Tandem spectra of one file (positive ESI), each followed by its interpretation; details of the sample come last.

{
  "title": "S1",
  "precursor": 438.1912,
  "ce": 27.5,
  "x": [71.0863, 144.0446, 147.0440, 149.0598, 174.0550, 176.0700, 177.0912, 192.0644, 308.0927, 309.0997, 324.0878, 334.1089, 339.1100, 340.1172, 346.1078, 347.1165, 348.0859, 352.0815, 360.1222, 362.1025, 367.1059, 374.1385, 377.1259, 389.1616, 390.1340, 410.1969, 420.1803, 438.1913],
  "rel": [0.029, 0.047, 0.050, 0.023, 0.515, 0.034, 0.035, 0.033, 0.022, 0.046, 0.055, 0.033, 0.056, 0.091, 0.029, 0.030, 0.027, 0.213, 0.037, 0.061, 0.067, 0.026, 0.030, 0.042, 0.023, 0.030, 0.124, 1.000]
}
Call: Fragment formulas: 420.1803 C25H26NO5+, 352.0815 C19H14NO6+, 324.0878 C18H14NO5+, 174.0550 C10H8NO2+, 147.0440 C9H7O2+, 144.0446 C9H6NO+. Best ion formula, uncertain: C25H28NO6+. Confidence 0.83.

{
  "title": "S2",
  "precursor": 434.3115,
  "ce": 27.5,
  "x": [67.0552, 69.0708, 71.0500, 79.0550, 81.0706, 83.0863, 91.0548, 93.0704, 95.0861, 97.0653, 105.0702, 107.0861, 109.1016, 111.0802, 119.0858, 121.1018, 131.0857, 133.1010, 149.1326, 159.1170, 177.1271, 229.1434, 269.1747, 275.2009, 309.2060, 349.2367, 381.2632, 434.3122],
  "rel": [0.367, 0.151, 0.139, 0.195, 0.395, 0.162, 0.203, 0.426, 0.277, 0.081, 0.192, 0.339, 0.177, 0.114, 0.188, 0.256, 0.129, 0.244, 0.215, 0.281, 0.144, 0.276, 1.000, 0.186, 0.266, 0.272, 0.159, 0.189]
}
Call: By mass alone: 159.1170 C12H15+, 149.1326 C11H17+, 133.1010 C10H13+, 121.1018 C9H13+, 107.0861 C8H11+, 95.0861 C7H11+, 93.0704 C7H9+, 91.0548 C7H7+. Often a marker: 91.0548 (benzyl or tropylium); isomers are possible.

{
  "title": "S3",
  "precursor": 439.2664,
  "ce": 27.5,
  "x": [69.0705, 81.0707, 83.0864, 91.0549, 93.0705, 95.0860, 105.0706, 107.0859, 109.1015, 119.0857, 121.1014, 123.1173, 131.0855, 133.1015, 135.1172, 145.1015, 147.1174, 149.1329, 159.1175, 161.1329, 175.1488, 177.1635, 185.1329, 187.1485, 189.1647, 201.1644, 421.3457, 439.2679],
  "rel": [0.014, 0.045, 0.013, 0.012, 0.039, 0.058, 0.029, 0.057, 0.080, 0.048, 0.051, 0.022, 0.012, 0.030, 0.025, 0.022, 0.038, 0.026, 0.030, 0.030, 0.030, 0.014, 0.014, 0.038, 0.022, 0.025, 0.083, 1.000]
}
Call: By mass alone: 147.1174 C11H15+, 133.1015 C10H13+, 121.1014 C9H13+, 119.0857 C9H11+, 109.1015 C8H13+, 107.0859 C8H11+, 95.0860 C7H11+, 93.0705 C7H9+.

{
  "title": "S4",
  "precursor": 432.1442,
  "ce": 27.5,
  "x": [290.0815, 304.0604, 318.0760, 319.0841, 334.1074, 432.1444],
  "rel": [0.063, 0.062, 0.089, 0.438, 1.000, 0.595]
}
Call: Assigned ions: 334.1074 C20H16NO4+, 318.0760 C19H12NO4+, 304.0604 C18H10NO4+, 290.0815 C18H12NO3+. Ion C25H22NO6+, likely [M+H]+ of C25H21NO6; structure open. Confidence 0.75.
Ranked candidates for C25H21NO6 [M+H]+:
  COc1c(O)ccc2c1C(C1C=C(C)C(=O)O1)N(C)c1c-2ccc2cc3c(cc12)OCO3 (in silico) (0.07)
  COc1ccc2c(c1OC)C(C1C=C(C)C(=O)O1)Nc1c-2ccc2cc3c(cc12)OCO3 (in silico) (0.07)
  something else (0.86)

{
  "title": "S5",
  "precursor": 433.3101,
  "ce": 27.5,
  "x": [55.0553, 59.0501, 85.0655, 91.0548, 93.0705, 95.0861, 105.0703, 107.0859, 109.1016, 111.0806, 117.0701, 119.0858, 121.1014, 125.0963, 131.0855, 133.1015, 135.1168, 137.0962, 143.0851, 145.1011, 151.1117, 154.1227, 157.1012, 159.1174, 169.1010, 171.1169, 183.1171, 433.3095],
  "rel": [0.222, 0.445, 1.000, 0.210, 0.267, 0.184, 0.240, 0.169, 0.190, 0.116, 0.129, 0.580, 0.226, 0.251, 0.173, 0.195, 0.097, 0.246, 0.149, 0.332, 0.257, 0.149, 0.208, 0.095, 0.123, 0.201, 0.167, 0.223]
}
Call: Fragment formulas: 151.1117 C10H15O+, 145.1011 C11H13+, 119.0858 C9H11+, 93.0705 C7H9+, 85.0655 C5H9O+, 59.0501 C3H7O+. Best ion formula, uncertain: C30H41O2+. Likely class: Prenol lipids. Confidence 0.81.
Ranked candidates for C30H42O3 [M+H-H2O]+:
  CC(C=CC=C(C)C=CC1=C(C)CC(O)CC1(C)C)=CC=CC=C(C)C=CC(=O)C(C)(C)O (0.06)
  CC(C=CC=C(C)C=CC12OC1(C)CC(O)CC2(C)C)=CC=CC=C(C)C=CC=C(C)CO (in silico) (0.05)
  something else (0.89)

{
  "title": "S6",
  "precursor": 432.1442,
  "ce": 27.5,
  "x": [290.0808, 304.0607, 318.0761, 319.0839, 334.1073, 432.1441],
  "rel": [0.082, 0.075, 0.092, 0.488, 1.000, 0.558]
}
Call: Assigned ions: 334.1073 C20H16NO4+, 318.0761 C19H12NO4+. Ion C25H22NO6+, likely [M+H]+ of C25H21NO6; structure open. Confidence 0.75.
Ranked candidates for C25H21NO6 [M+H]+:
  COc1c(O)ccc2c1C(C1C=C(C)C(=O)O1)N(C)c1c-2ccc2cc3c(cc12)OCO3 (in silico) (0.07)
  COc1ccc2c(c1OC)C(C1C=C(C)C(=O)O1)Nc1c-2ccc2cc3c(cc12)OCO3 (in silico) (0.07)
  something else (0.86)

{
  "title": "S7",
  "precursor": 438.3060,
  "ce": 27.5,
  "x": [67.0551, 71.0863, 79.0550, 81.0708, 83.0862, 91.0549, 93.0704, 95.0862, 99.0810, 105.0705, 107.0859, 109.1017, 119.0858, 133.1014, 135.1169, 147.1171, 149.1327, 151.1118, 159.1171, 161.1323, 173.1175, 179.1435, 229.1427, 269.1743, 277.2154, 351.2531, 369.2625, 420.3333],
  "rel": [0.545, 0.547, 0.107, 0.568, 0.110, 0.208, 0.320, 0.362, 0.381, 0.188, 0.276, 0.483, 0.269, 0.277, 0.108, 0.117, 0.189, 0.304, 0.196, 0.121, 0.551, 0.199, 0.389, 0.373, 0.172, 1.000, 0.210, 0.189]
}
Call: By mass alone: 173.1175 C9H17O3+, 151.1118 C10H15O+, 133.1014 C10H13+, 109.1017 C8H13+, 107.0859 C8H11+, 99.0810 C6H11O+, 95.0862 C7H11+, 93.0704 C7H9+.

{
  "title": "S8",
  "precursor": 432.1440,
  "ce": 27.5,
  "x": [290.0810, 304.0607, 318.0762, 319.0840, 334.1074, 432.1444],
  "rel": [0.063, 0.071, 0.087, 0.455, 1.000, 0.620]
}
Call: Peaks explained: 334.1074 C20H16NO4+, 318.0762 C19H12NO4+, 304.0607 C18H10NO4+, 290.0810 C18H12NO3+. Ion C25H22NO6+, likely [M+H]+ of C25H21NO6; structure open. Confidence 0.75.
Ranked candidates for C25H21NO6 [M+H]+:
  COc1c(O)ccc2c1C(C1C=C(C)C(=O)O1)N(C)c1c-2ccc2cc3c(cc12)OCO3 (in silico) (0.07)
  COc1ccc2c(c1OC)C(C1C=C(C)C(=O)O1)Nc1c-2ccc2cc3c(cc12)OCO3 (in silico) (0.07)
  something else (0.86)

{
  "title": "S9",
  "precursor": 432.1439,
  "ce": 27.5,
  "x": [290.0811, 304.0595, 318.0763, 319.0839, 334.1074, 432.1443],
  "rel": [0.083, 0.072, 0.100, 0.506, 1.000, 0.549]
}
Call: Fragments: 334.1074 C20H16NO4+, 318.0763 C19H12NO4+, 290.0811 C18H12NO3+. Ion C25H22NO6+, likely [M+H]+ of C25H21NO6; structure open. Confidence 0.75.
Ranked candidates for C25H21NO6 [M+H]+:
  COc1c(O)ccc2c1C(C1C=C(C)C(=O)O1)N(C)c1c-2ccc2cc3c(cc12)OCO3 (in silico) (0.07)
  COc1ccc2c(c1OC)C(C1C=C(C)C(=O)O1)Nc1c-2ccc2cc3c(cc12)OCO3 (in silico) (0.07)
  something else (0.86)

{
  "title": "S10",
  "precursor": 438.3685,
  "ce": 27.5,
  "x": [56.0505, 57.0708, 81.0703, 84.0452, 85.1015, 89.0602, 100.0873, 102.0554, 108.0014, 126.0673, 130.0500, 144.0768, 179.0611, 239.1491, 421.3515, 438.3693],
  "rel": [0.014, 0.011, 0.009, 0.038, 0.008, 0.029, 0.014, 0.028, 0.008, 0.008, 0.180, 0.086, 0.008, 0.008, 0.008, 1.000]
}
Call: By mass alone: 144.0768 C5H10N3O2+, 130.0500 C5H8NO3+, 102.0554 C4H8NO2+, 100.0873 C4H10N3+, 89.0602 C4H9O2+, 81.0703 C6H9+. Often a marker: 89.0602 (polyethylene glycol unit); isomers are possible.

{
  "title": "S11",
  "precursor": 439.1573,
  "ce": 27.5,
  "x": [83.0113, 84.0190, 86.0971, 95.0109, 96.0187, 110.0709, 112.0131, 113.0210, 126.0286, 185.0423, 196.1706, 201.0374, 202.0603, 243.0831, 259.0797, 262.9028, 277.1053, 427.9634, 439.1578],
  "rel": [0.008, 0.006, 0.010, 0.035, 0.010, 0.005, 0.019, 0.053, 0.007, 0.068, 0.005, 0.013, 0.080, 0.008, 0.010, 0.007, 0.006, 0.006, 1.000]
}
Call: By mass alone: 110.0709 C5H8N3+, 86.0971 C5H12N+.

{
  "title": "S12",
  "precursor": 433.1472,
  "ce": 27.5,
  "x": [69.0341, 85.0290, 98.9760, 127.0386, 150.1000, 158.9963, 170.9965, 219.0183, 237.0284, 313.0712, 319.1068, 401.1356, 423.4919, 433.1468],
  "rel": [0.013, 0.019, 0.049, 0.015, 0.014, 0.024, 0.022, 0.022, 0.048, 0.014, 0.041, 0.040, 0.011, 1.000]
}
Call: By mass alone: 85.0290 C4H5O2+, 69.0341 C4H5O+.

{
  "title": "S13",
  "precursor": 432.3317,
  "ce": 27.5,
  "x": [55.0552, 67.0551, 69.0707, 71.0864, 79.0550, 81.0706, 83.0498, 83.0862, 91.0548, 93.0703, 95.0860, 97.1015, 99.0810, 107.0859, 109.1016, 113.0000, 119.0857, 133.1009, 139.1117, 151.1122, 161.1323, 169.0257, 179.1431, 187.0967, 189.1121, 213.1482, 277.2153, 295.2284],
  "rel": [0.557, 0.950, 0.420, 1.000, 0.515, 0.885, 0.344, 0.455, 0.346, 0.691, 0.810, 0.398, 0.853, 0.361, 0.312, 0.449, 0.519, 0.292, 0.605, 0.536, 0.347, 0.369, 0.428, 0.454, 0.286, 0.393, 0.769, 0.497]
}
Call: Assigned ions: 99.0810 C6H11O+, 81.0706 C6H9+, 71.0864 C5H11+, 67.0551 C5H7+. Best ion formula, uncertain: C23H46NO6+. Confidence 0.65.

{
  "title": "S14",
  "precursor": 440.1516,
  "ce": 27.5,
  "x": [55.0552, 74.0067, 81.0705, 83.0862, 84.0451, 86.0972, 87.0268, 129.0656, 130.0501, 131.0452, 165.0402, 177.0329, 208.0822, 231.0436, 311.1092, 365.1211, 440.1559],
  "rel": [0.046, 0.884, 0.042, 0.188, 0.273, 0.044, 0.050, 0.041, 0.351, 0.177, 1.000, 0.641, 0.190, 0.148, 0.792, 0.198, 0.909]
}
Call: Precursor loses C2H5NO2 to 365.1211, C5H7NO3 to 311.1092. By mass alone: 130.0501 C5H8NO3+, 84.0451 C4H6NO+, 83.0862 C6H11+. Often a marker: 84.0451 (glutamate or glutamine fragment); isomers are possible.

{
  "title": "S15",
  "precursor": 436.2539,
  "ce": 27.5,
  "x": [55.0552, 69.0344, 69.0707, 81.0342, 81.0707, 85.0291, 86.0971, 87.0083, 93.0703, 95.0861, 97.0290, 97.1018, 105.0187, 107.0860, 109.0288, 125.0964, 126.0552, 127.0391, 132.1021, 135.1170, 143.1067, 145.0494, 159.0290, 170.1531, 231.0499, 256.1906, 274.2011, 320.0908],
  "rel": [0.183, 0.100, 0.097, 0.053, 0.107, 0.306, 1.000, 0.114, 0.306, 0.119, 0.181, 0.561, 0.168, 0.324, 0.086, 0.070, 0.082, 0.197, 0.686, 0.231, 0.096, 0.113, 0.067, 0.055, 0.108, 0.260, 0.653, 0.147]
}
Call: Fragment formulas: 274.2011 C14H28NO4+, 132.1021 C6H14NO2+, 107.0860 C8H11+, 97.1018 C7H13+, 86.0971 C5H12N+, 85.0291 C4H5O2+. Best ion formula, uncertain: C20H38NO9+. Confidence 0.60.

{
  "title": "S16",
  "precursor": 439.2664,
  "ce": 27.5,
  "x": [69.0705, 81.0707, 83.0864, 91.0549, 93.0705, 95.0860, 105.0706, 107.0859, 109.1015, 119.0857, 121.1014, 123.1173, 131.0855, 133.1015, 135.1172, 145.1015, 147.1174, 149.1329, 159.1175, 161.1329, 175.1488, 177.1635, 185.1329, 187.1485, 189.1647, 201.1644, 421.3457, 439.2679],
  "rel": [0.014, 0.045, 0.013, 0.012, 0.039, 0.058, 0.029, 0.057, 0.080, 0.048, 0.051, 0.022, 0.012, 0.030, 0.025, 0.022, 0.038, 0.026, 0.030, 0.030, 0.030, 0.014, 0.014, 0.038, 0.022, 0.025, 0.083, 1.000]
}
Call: By mass alone: 147.1174 C11H15+, 133.1015 C10H13+, 121.1014 C9H13+, 119.0857 C9H11+, 109.1015 C8H13+, 107.0859 C8H11+, 95.0860 C7H11+, 93.0705 C7H9+.

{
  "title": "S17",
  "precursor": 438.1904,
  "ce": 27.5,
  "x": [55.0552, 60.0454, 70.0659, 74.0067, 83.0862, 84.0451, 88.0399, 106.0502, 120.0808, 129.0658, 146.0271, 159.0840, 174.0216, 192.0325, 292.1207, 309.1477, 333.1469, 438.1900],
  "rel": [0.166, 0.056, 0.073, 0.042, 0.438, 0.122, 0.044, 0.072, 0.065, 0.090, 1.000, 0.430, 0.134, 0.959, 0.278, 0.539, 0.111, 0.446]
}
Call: Precursor loses C5H7NO3 to 309.1477. By mass alone: 129.0658 C5H9N2O2+, 120.0808 C8H10N+, 106.0502 C3H8NO3+, 84.0451 C4H6NO+, 83.0862 C6H11+.

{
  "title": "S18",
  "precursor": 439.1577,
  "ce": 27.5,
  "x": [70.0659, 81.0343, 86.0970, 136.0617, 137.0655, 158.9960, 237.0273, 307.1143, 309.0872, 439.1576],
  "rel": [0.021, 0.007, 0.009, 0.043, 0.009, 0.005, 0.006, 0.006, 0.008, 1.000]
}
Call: By mass alone: 136.0617 C5H6N5+, 86.0970 C5H12N+. Often a marker: 136.0617 (protonated adenine), 86.0970 (leucine or isoleucine immonium); isomers are possible.

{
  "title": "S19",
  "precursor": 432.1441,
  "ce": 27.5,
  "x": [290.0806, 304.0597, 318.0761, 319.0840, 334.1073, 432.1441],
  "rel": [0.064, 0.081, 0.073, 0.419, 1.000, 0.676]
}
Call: Fragments: 334.1073 C20H16NO4+, 318.0761 C19H12NO4+, 290.0806 C18H12NO3+. Ion C25H22NO6+, likely [M+H]+ of C25H21NO6; structure open. Confidence 0.75.
Ranked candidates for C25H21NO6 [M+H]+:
  COc1c(O)ccc2c1C(C1C=C(C)C(=O)O1)N(C)c1c-2ccc2cc3c(cc12)OCO3 (in silico) (0.07)
  COc1ccc2c(c1OC)C(C1C=C(C)C(=O)O1)Nc1c-2ccc2cc3c(cc12)OCO3 (in silico) (0.07)
  something else (0.86)

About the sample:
Study organism: Astragalus membranaceus
Acquired on: Q Exactive
Title: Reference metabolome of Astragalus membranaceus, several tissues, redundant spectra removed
